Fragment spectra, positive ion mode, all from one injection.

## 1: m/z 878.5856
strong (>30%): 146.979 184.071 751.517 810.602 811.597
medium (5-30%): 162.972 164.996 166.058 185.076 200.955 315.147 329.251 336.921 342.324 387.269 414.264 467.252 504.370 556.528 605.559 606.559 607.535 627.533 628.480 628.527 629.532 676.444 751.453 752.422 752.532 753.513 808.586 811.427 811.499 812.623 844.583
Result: Tentative composition C47H86NNaO10P+. This ion alone may not settle the call. tR 486 s.
Fragment ions: m/z 200.955 C4H3NaO6P+ | m/z 504.370 C30H50NO5+ | m/z 556.528 C34H70NO4+ | m/z 751.453 C39H69NaO10P+

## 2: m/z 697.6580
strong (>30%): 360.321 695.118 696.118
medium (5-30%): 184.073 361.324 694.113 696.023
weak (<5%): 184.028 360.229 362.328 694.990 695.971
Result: Tentative composition C44H86N2NaO2+. tR 497 s.

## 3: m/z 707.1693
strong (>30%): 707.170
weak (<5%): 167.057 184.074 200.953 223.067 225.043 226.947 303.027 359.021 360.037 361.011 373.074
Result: Reads as siloxane background ion. This scan alone may not settle the call. tR 515 s.

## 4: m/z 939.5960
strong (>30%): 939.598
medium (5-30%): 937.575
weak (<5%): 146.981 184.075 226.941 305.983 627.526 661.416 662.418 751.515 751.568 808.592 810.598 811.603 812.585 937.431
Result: Tentative composition C51H88O13P+. This scan alone may not settle the call. tR 516 s.

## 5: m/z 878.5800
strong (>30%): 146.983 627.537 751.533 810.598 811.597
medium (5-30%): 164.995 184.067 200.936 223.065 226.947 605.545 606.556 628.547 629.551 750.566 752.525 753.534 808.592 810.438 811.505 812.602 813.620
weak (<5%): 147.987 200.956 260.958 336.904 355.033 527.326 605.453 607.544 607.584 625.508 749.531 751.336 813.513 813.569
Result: Tentative composition C47H86NNaO10P+. This ion alone may not settle the call. tR 517 s.
Fragment ions: m/z 527.326 C30H49NaO4P+ | m/z 813.569 C45H82O10P+

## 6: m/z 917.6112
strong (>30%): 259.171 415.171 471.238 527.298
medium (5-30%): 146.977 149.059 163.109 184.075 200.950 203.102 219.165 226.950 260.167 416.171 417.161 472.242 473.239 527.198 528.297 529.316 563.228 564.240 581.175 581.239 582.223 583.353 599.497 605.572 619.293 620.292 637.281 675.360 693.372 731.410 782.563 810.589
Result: [M+H]+ of C56H84O10; best candidate, uncertain: CC(C)(C)c1cc(CCC(=O)OCC(CO)(COC(=O)CCc2cc(C(C)(C)C)c(O)c(C(C)(C)C)c2)COC(=O)CCc2cc(C(C)(C)C)c(O)c(C(C)(C)C)c2)cc(C(C)(C)C)c1O. This scan alone may not settle the call. tR 518 s.
Fragment ions: m/z 149.059 C9H9O2+ | m/z 417.161 C33H21+ | m/z 471.238 C27H35O7+ | m/z 473.239 C23H37O10+ | m/z 527.298 C31H43O7+ | m/z 529.316 C31H45O7+ | m/z 563.228 C32H35O9+ | m/z 581.239 C32H37O10+ | m/z 619.293 C36H43O9+ | m/z 731.410 C44H59O9+
Possible structures for C56H84O10 [M+H]+ (probability): CC(C)(C)c1cc(CCC(=O)OCC(CO)(COC(=O)CCc2cc(C(C)(C)C)c(O)c(C(C)(C)C)c2)COC(=O)CCc2cc(C(C)(C)C)c(O)c(C(C)(C)C)c2)cc(C(C)(C)C)c1O 0.68 | none of these 0.32

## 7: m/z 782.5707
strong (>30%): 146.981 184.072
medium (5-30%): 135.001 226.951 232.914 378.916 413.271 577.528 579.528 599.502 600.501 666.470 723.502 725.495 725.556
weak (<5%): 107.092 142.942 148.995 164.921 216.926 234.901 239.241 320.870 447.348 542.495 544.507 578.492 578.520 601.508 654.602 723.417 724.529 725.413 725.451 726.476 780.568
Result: Tentative composition C42H82NNaO8P+. This scan alone may not settle the call. tR 533 s.
Fragment ions: m/z 146.981 C2H5NaO4P+ | m/z 542.495 C36H64NO2+ | m/z 654.602 C40H80NO5+

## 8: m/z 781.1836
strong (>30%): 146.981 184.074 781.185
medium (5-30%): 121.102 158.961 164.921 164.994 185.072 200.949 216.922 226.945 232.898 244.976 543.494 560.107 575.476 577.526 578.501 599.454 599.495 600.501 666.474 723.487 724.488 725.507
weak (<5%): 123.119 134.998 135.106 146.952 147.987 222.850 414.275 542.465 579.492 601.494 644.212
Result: Reads as siloxane background ion. This scan alone may not settle the call. tR 539 s.

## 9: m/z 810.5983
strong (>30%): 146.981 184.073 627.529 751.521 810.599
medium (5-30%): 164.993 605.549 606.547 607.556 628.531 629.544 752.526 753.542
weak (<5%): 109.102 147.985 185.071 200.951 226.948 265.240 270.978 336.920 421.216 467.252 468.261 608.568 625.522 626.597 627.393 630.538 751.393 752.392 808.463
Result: Tentative composition C46H85NO8P+. This scan alone may not settle the call. tR 543 s.
Fragment ions: m/z 164.993 C4H6O5P+ | m/z 184.073 C5H15NO4P+ | m/z 467.252 C25H40O6P+ | m/z 605.549 C39H73O4+ | m/z 606.547 C38H72NO4+ | m/z 751.521 C43H76O8P+ | m/z 753.542 C43H78O8P+ | m/z 810.599 C46H85NO8P+ (precursor)

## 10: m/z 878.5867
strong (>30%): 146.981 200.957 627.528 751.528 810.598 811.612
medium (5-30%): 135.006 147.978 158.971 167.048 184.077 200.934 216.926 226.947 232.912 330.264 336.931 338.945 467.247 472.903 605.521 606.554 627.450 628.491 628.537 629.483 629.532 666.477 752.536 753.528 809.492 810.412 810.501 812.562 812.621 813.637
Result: Tentative composition C47H86NNaO10P+. This ion alone may not settle the call. tR 546 s.
Fragment ions: m/z 146.981 C2H5NaO4P+ | m/z 147.978 CH4NNaO4P+ | m/z 184.077 C12H10NO+ | m/z 330.264 C18H36NO4+ | m/z 666.477 C36H70NNaO6P+

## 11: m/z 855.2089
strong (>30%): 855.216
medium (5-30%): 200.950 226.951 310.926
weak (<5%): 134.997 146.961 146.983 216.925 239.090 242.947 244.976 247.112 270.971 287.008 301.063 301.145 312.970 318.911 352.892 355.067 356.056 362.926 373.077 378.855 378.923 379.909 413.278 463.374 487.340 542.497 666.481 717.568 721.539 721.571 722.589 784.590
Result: Tentative composition C42H40NaO18+. This scan alone may not settle the call. tR 561 s.

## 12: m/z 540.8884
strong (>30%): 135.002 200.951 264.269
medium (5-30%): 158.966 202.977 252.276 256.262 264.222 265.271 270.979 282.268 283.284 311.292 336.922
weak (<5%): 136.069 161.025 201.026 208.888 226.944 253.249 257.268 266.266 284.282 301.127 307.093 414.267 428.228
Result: Reads as inorganic or metal-containing ion. This scan alone may not settle the call. tR 563 s.

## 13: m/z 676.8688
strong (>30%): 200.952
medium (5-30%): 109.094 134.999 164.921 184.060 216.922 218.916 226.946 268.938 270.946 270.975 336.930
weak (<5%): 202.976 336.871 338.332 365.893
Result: Reads as inorganic or metal-containing ion. tR 563 s.

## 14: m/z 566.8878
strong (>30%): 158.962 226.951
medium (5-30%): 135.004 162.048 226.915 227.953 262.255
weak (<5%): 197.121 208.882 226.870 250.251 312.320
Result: Probably not a sample metabolite as such: salt cluster ion, C8H8O16Na9+. tR 567 s.

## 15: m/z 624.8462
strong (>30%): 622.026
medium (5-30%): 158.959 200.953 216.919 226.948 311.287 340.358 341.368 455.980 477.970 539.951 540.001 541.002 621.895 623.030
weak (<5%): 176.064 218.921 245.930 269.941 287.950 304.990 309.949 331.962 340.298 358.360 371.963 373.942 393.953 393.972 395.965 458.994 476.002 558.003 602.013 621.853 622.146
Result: Reads as inorganic or metal-containing ion. This scan alone may not settle the call. tR 569 s.

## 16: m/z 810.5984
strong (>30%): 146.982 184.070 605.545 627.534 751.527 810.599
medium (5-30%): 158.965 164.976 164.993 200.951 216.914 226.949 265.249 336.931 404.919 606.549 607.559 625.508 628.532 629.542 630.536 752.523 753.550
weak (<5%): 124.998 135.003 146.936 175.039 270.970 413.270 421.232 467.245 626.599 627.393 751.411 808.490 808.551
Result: Tentative composition C46H85NO8P+. This scan alone may not settle the call. tR 575 s.

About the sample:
Source given for the study: animalia
Instrument: maXis
Preparation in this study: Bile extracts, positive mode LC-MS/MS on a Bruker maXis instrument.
Method: positive mode LC-MS/MS, maXis
Material: bile
Data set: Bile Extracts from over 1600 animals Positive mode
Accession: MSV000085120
